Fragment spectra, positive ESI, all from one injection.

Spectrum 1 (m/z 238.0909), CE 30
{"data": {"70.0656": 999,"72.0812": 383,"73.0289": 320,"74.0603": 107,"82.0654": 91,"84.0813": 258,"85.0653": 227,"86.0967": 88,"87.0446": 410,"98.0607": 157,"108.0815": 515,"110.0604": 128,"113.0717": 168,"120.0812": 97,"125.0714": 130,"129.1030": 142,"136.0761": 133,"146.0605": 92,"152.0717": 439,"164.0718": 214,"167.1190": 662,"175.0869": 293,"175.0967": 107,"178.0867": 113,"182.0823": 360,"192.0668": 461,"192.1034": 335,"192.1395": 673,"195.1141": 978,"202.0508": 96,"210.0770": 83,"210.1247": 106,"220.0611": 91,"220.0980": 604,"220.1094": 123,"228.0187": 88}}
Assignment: Tentative composition C11H13N2O4+. What was isolated is the M+1 isotope of that ion.

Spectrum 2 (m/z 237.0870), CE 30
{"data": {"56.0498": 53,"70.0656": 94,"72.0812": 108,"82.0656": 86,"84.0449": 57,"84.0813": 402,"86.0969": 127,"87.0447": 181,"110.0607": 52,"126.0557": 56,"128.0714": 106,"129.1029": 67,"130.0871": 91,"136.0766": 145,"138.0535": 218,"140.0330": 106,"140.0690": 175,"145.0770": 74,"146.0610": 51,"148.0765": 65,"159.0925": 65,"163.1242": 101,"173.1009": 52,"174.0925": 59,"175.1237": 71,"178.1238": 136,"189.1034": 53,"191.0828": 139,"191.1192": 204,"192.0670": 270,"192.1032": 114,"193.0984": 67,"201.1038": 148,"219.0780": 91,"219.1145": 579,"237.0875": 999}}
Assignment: Tentative composition C11H13N2O4+. A better scan would help confirm this.

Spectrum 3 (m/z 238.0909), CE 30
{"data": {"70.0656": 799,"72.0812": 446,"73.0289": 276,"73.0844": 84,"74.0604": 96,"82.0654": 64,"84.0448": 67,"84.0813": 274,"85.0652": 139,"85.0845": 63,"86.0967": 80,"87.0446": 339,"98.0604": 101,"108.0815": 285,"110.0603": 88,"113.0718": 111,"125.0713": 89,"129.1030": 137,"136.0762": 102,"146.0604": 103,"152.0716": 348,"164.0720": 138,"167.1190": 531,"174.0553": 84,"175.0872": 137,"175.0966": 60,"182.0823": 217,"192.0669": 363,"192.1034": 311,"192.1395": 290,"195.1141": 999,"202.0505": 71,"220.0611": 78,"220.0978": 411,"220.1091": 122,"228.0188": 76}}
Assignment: Tentative composition C11H13N2O4+. What was isolated is the M+1 isotope of that ion.

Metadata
Instrument: Thermo Orbitrap Exploris 480
Preparation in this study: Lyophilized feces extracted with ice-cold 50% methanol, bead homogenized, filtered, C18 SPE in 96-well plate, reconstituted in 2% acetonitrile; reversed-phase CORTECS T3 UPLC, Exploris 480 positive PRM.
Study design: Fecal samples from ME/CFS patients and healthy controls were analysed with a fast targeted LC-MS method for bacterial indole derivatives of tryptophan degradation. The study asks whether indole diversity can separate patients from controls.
Sample: clinical group: ME/CFS patient; material: feces; extract: 50% methanol, C18 solid phase extraction; condition: MECFS
Dataset: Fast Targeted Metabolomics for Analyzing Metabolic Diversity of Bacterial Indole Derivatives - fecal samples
